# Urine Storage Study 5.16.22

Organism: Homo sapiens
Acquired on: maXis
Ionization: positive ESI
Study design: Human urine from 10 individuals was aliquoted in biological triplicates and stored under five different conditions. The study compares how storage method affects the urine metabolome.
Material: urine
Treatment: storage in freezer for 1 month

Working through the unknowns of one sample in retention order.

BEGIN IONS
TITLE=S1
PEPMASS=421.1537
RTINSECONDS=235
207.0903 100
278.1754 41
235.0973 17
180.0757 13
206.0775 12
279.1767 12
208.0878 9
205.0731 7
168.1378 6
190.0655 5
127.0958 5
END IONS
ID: [M+H]+ of C22H21ClN6O, probably Losartan Carboxaldehyde, CCCCc1nc(Cl)c(C=O)n1Cc1ccc(-c2ccccc2-c2nn[nH]n2)cc1. Likely class: Azoles.
Fragment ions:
- 127.0958 C5H11N4+
- 205.0731 C14H9N2+
- 206.0775 C6H13ClN5O+
- 207.0903 C14H11N2+
- 208.0878 C12H15ClN+
Possible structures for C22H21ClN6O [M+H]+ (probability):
- Losartan Carboxaldehyde, CCCCc1nc(Cl)c(C=O)n1Cc1ccc(-c2ccccc2-c2nn[nH]n2)cc1 (80%)
- something else (20%)

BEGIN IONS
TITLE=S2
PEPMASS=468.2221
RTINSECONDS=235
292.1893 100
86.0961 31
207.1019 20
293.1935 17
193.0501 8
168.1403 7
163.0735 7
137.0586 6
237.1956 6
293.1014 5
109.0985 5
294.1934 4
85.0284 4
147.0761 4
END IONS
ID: C23H34NO9+; most likely C23H33NO9 as [M+H]+. No structure assigned.
Fragment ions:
- 85.0284 C4H5O2+
- 86.0961 C5H12N+
- 137.0586 C8H9O2+
- 163.0735 C10H11O2+
- 207.1019 C12H15O3+
- 292.1893 C17H26NO3+
- 293.1014 C15H17O6+
Possible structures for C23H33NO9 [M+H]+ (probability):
- COc1cc(CCCCC(=O)N2CCCCC2)ccc1OC1OC(C(=O)O)C(O)C(O)C1O (in silico) (20%)
- something else (80%)

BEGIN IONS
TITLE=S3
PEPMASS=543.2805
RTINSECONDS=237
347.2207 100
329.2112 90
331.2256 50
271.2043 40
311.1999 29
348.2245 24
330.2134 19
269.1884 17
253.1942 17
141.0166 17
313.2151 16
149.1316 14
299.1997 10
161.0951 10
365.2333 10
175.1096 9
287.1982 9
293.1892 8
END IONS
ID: C27H43O11+; most likely C27H42O11 as [M+H]+. No structure assigned.
Fragment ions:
- 141.0166 C6H5O4+
- 149.1316 C11H17+
- 161.0951 C11H13O+
- 175.1096 C12H15O+
- 253.1942 C19H25+
- 269.1884 C19H25O+
- 271.2043 C19H27O+
- 287.1982 C19H27O2+
- 293.1892 C21H25O+
- 299.1997 C20H27O2+
- 313.2151 C21H29O2+
- 329.2112 C21H29O3+
- 331.2256 C21H31O3+
- 347.2207 C21H31O4+
Possible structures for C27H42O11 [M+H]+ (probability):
- Cortolone-3-glucuronide, CC12CC(OC3OC(C(=O)O)C(O)C(O)C3O)CCC1CCC1C2C(=O)CC2(C)C1CCC2(O)C(O)CO (27%)
- CC12CCC(O)CC1CCC1C2C(O)CC2(C)C1CCC2(O)C(=O)COC1OC(C(=O)O)C(O)C(O)C1O (10%)
- CC12CCC(OC3OC(C(=O)O)C(O)C(O)C3O)CC1CCC1C2C(=O)CC2(C)C1CCC2(O)C(O)CO (9%)
- CC12CCC(O)CC1CCC1C2C(=O)CC2(C)C1CCC2(OC(=O)C(O)C(O)C(O)C(O)CO)C(=O)CO (5%)
- something else (49%)

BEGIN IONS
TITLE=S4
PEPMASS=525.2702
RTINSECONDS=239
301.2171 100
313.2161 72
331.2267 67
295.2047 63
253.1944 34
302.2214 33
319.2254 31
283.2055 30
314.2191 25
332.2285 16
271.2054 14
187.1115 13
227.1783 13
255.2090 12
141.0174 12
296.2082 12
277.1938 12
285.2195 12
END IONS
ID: C27H41O10+; most likely C27H40O10 as [M+H]+. No structure assigned. Likely class: Steroids and steroid derivatives.
Fragment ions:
- 141.0174 C6H5O4+
- 187.1115 C13H15O+
- 227.1783 C17H23+
- 253.1944 C19H25+
- 255.2090 C19H27+
- 271.2054 C19H27O+
- 277.1938 C21H25+
- 283.2055 C20H27O+
- 285.2195 C20H29O+
- 295.2047 C21H27O+
- 313.2161 C21H29O2+
- 319.2254 C20H31O3+
- 331.2267 C21H31O3+
Possible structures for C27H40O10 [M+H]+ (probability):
- CC12CC(=O)C3C(CCC4CC(O)CCC43C)C1CCC2C(=O)COC1OC(C(=O)O)C(O)C(O)C1O (8%)
- CC12CC(=O)C3C(CCC4CC(OC5OC(C(=O)O)C(O)C(O)C5O)CCC43C)C1CCC2C(=O)CO (7%)
- CC12CCC(=O)CC1CCC1C2CCC2(C)C1CCC2(O)C(=O)COC1OC(C(=O)O)C(O)C(O)C1O (in silico) (3%)
- something else (82%)

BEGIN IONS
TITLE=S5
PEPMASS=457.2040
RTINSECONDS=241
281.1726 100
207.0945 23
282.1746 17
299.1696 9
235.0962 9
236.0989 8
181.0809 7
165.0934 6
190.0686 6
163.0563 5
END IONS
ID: Best ion formula, uncertain: C20H34NaO10+.
Fragment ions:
- 181.0809 C8H14NaO3+
- 235.0962 C13H15O4+
- 299.1696 C12H27O8+

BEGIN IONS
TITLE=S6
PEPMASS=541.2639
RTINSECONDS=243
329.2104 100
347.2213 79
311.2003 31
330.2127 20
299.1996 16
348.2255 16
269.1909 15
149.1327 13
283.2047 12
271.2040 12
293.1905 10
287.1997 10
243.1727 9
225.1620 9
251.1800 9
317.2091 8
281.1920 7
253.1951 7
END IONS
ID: Tentatively CC12CCC(OC3OC(C(=O)O)C(O)C(O)C3O)CC1CCC1C2C(=O)CC2(C)C1CCC2(O)C(=O)CO or a related isomer (C27H40O11, [M+H]+). Likely class: Steroids and steroid derivatives.
Fragment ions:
- 149.1327 C11H17+
- 225.1620 C17H21+
- 243.1727 C17H23O+
- 253.1951 C19H25+
- 271.2040 C19H27O+
- 281.1920 C13H29O6+
- 283.2047 C20H27O+
- 287.1997 C19H27O2+
- 299.1996 C20H27O2+
- 311.2003 C21H27O2+
- 317.2091 C20H29O3+
- 329.2104 C21H29O3+
- 347.2213 C21H31O4+
Possible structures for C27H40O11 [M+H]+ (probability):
- CC12CCC(OC3OC(C(=O)O)C(O)C(O)C3O)CC1CCC1C2C(=O)CC2(C)C1CCC2(O)C(=O)CO (33%)
- CC12CCC(O)CC1CCC1C2C(=O)CC2(C)C1CCC2(O)C(=O)COC1OC(C(=O)O)C(O)C(O)C1O (23%)
- something else (44%)

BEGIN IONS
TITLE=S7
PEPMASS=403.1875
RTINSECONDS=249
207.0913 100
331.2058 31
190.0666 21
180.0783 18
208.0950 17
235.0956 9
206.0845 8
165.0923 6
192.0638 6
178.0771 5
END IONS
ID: C22H23N6O2+; most likely C22H22N6O2 as [M+H]+. No structure assigned.
Fragment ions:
- 180.0783 C13H10N+
- 207.0913 C14H11N2+
- 235.0956 C14H11N4+
Possible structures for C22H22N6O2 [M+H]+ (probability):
- CCCc1nc(C)c(C(=O)O)n1Cc1ccc(-c2ccccc2-c2nn[nH]n2)cc1 (16%)
- something else (84%)

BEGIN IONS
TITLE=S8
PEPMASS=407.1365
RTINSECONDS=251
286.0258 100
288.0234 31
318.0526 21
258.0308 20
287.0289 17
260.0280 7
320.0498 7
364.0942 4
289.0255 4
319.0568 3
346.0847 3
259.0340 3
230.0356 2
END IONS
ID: Amlodipine metabolite M9, CCOC(=O)c1c(COCCN)nc(C)c(C(=O)OC)c1-c1ccccc1Cl; C20H23ClN2O5, [M+H]+. No standard was run. Much of the strong signal is not assigned to this ion.

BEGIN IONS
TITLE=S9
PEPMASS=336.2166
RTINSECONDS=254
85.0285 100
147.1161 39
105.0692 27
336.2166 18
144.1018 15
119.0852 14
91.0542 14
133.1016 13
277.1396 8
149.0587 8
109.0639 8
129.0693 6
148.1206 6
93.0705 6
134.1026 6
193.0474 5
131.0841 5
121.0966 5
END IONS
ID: Tentatively the lipid CAR 12:4 (C19H29NO4, [M+H]+).
Fragment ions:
- 85.0285 C4H5O2+
- 91.0542 C7H7+
- 93.0705 C7H9+
- 105.0692 C8H9+
- 109.0639 C7H9O+
- 119.0852 C9H11+
- 129.0693 C10H9+
- 131.0841 C10H11+
- 133.1016 C10H13+
- 144.1018 C7H14NO2+
- 147.1161 C11H15+
- 149.0587 C9H9O2+
- 193.0474 C10H9O4+
- 277.1396 C16H21O4+ (loss of C3H9N)
- 336.2166 C19H30NO4+ (precursor)

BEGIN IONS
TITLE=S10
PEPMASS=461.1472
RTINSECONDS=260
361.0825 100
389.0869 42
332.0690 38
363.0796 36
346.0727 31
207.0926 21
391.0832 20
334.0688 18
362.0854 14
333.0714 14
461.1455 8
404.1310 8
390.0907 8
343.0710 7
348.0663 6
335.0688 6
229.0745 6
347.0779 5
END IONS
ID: Best ion formula, uncertain: C22H23ClN6NaO2+.
Fragment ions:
- 207.0926 C13H16Cl+
- 332.0690 C18H11ClN5+
- 334.0688 C17H14ClN3NaO+
- 335.0688 C18H12ClN4O+
- 346.0727 C20H13ClN3O+
- 461.1455 C22H23ClN6NaO2+ (precursor)

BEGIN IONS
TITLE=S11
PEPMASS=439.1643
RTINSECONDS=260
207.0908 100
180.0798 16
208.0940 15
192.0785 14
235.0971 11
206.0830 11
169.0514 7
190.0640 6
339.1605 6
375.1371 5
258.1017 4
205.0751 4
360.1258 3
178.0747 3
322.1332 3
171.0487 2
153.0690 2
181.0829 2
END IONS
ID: Tentatively CC(O)CCc1nc(Cl)c(CO)n1Cc1ccc(-c2ccccc2-c2nn[nH]n2)cc1 or a related isomer (C22H23ClN6O2, [M+H]+).
Fragment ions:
- 169.0514 C8H10ClN2+
- 180.0798 C13H10N+
- 190.0640 C14H8N+
Possible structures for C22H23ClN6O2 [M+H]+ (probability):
- CC(O)CCc1nc(Cl)c(CO)n1Cc1ccc(-c2ccccc2-c2nn[nH]n2)cc1 (41%)
- CCCC(O)c1nc(Cl)c(CO)n1Cc1ccc(-c2ccccc2-c2nn[nH]n2)cc1 (6%)
- something else (53%)

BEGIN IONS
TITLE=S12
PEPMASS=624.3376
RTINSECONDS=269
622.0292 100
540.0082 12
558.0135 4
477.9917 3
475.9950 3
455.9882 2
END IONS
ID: Best ion formula, uncertain: C32H50NO11+. This scan alone may not settle the call. Much of the strong signal is not assigned to this ion.

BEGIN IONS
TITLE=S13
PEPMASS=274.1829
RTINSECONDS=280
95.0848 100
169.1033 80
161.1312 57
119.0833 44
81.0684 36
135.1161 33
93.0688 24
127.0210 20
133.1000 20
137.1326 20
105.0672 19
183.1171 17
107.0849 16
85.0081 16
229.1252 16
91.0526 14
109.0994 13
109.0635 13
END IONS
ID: Best ion formula, uncertain: C14H28NO2S+.
Fragment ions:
- 81.0684 C6H9+
- 91.0526 C7H7+
- 93.0688 C7H9+
- 95.0848 C7H11+
- 107.0849 C8H11+
- 109.0635 C7H9O+
- 109.0994 C8H13+
- 119.0833 C9H11+
- 127.0210 C6H7OS+
- 133.1000 C10H13+
- 135.1161 C10H15+
- 137.1326 C10H17+
- 161.1312 C12H17+
- 169.1033 C10H17S+
- 229.1252 C12H21O2S+ (loss of C2H7N)

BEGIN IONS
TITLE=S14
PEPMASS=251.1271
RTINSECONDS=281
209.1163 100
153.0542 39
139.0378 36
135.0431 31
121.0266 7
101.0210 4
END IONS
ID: C14H19O4+; most likely C14H18O4 as [M+H]+. No structure assigned.
Fragment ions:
- 121.0266 C7H5O2+
- 135.0431 C8H7O2+
- 139.0378 C7H7O3+
- 153.0542 C8H9O3+ (loss of C6H10O)
- 209.1163 C12H17O3+ (loss of C2H2O)

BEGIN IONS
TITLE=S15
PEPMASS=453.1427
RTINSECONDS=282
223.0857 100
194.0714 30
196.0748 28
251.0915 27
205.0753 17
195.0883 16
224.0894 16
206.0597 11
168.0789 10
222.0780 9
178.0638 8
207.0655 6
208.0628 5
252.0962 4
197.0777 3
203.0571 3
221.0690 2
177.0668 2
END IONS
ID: Tentatively CCCCc1nc(Cl)c(C(=O)O)n1Cc1ccc(-c2ccc(O)cc2-c2nn[nH]n2)cc1 or a related isomer (C22H21ClN6O3, [M+H]+). Likely class: Benzene and substituted derivatives.
Fragment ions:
- 168.0789 C12H10N+
- 178.0638 C13H8N+
- 196.0748 C13H10NO+
- 206.0597 C14H8NO+
- 208.0628 C10H11ClN3+
- 222.0780 C11H13ClN3+
Possible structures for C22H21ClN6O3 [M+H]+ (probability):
- CCCCc1nc(Cl)c(C(=O)O)n1Cc1ccc(-c2ccccc2-c2nn[nH]n2)c(O)c1 (in silico) (9%)
- CCCCc1nc(Cl)c(C(=O)O)n1Cc1ccc(-c2ccc(O)cc2-c2nn[nH]n2)cc1 (8%)
- CCCCc1nc(Cl)c(C(=O)O)n1Cc1ccc(-c2cc(O)ccc2-c2nn[nH]n2)cc1 (in silico) (4%)
- something else (79%)

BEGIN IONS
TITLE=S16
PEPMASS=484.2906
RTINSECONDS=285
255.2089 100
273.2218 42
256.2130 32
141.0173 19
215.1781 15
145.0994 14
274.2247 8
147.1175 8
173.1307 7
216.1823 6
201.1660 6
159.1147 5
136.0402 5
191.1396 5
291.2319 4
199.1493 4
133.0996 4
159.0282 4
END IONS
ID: [M+NH4]+ of C25H38O8; probably Androsterone glucuronide, CC12CCC3C(CCC4CC(OC5OC(C(=O)O)C(O)C(O)C5O)CCC43C)C1CCC2=O or a near isomer. Likely class: Steroids and steroid derivatives.
Fragment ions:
- 133.0996 C10H13+
- 141.0173 C6H5O4+
- 145.0994 C11H13+
- 159.1147 C12H15+
- 173.1307 C13H17+
- 215.1781 C16H23+
- 255.2089 C19H27+
- 291.2319 C19H31O2+
Possible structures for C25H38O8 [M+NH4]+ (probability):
- Androsterone glucuronide, CC12CCC3C(CCC4CC(OC5OC(C(=O)O)C(O)C(O)C5O)CCC43C)C1CCC2=O (74%)
- 5alpha-dihydrotestosterone 17-O-(beta-glucuronate), CC12CCC(=O)CC1CCC1C2CCC2(C)C(OC3OC(C(=O)O)C(O)C(O)C3O)CCC12 (5%)
- something else (21%)

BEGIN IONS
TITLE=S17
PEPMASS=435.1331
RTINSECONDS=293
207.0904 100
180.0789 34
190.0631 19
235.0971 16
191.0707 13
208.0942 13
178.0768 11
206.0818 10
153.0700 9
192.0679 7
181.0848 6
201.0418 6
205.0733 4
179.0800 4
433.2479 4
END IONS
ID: C22H20ClN6O2+; most likely C22H19ClN6O2 as [M+H]+. No structure assigned.
Fragment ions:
- 153.0700 C12H9+
- 180.0789 C13H10N+

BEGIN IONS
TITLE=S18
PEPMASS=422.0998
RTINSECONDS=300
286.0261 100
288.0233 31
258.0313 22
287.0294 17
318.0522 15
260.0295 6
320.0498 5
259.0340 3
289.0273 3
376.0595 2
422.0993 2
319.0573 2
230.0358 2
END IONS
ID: [M+H]+ of C20H20ClNO7, probably O-Des[2-aminoethyl]-O-carboxymethyl dehydroamlodipine, CCOC(=O)c1c(COCC(=O)O)nc(C)c(C(=O)OC)c1-c1ccccc1Cl. Likely class: Benzene and substituted derivatives.
Fragment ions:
- 258.0313 C14H9ClNO2+
- 260.0295 C10H11ClNO5+
- 286.0261 C15H9ClNO3+
- 288.0233 C11H11ClNO6+
- 318.0522 C16H13ClNO4+
- 320.0498 C12H15ClNO7+
- 422.0993 C20H21ClNO7+ (precursor)
Possible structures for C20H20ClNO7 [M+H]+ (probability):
- O-Des[2-aminoethyl]-O-carboxymethyl dehydroamlodipine, CCOC(=O)c1c(COCC(=O)O)nc(C)c(C(=O)OC)c1-c1ccccc1Cl (88%)
- something else (12%)

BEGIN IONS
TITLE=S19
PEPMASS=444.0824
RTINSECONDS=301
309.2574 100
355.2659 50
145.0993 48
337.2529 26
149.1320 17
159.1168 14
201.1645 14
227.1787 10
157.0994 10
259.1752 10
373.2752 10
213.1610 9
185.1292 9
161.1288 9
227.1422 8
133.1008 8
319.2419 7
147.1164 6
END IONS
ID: The ion is C20H20ClNNaO7+. Another ion of the same compound would help confirm this. Much of the strong signal is not assigned to this ion.

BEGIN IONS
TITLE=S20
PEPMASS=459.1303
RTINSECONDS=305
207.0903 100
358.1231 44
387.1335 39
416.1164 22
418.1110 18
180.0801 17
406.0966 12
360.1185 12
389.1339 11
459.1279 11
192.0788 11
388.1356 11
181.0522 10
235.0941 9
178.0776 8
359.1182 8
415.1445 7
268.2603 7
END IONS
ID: [M+Na]+ of C22H21ClN6O2, probably Losartan carboxylic acid, CCCCc1nc(Cl)c(C(=O)O)n1Cc1ccc(-c2ccccc2-c2nn[nH]n2)cc1. Likely class: Benzene and substituted derivatives.
Fragment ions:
- 180.0801 C13H10N+
- 181.0522 C9H10ClN2+
- 358.1231 C18H17N5NaO2+
- 359.1182 C17H16N6NaO2+
- 459.1279 C22H21ClN6NaO2+ (precursor)
Possible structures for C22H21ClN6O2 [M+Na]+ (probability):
- Losartan carboxylic acid, CCCCc1nc(Cl)c(C(=O)O)n1Cc1ccc(-c2ccccc2-c2nn[nH]n2)cc1 (84%)
- CCCCc1nc(Cl)c(C(=O)O)n1C(c1ccccc1)c1ccccc1-c1nn[nH]n1 (5%)
- something else (11%)

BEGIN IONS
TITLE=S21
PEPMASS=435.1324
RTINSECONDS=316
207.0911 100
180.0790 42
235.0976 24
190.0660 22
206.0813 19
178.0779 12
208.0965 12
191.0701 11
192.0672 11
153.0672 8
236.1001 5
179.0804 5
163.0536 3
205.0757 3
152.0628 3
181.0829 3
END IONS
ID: C22H20ClN6O2+; most likely C22H19ClN6O2 as [M+H]+. No structure assigned.
Fragment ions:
- 180.0790 C13H10N+

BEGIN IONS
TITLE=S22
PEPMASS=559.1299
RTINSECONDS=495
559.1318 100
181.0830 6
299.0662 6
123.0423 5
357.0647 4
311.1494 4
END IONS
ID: C25H27N4O7S2+; most likely C25H26N4O7S2 as [M+H]+. No structure assigned. This scan alone may not settle the call.
Fragment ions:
- 123.0423 C7H7O2+
- 559.1318 C25H27N4O7S2+ (precursor)
Possible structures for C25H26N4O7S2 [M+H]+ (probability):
- COc1cccc(C=NNC(=O)C2CN(S(=O)(=O)c3ccccc3)CCN2S(=O)(=O)c2ccccc2)c1O (34%)
- COc1cc(C=NNC(=O)C2CN(S(=O)(=O)c3ccccc3)CCN2S(=O)(=O)c2ccccc2)ccc1O (5%)
- something else (61%)

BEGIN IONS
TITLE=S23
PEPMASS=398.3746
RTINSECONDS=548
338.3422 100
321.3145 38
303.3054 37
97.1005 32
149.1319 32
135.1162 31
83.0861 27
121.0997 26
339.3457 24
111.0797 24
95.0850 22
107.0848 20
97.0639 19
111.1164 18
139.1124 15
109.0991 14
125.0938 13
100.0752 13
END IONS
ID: Low-mass fragments fit 149.1319 C11H17+, 135.1162 C10H15+, 111.1164 C8H15+, 107.0848 C8H11+, 97.1005 C7H13+, 95.0850 C7H11+, 83.0861 C6H11+. Formula: undetermined. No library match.

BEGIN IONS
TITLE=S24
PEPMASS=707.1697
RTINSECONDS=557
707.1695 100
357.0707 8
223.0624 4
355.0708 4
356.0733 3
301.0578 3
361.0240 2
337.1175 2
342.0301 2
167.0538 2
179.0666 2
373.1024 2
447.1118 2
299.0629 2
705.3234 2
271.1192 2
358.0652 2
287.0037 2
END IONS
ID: Likely siloxane background ion. This scan alone may not settle the call.

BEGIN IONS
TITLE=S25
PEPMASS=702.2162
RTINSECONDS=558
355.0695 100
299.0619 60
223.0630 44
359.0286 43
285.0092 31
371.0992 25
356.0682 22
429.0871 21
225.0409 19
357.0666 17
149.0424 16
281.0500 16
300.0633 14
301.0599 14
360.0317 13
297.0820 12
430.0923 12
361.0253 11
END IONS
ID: Candidate ion formulas, none certain: C37H36NO13+ (100% of fragment height). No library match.
